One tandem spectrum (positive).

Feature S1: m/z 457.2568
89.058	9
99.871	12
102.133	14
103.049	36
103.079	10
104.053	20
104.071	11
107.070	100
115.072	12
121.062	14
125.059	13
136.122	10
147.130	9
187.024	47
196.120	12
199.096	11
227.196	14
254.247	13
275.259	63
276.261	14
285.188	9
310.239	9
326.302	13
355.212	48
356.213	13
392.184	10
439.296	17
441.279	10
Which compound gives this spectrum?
By mass alone: 107.070 C4H11O3+, 104.071 C4H10NO2+, 103.049 C3H7N2O2+. Retention 5.7 min.

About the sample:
Species: Homo sapiens
MS platform: maXis
Preparation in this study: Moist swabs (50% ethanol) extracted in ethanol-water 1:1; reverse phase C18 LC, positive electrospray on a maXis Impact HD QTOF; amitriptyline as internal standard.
Study design: Forensic study of skin chemistry from swabs of volunteers' hands (fingers and palm) and of their personal objects such as phones, keys and wallets. Samples come from many healthy volunteers, analysed by LC-MS/MS.
Material: skin swab, thumb
Extract: ethanol-water (1:1)
Method: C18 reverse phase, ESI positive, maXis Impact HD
Clinical group: healthy
Study: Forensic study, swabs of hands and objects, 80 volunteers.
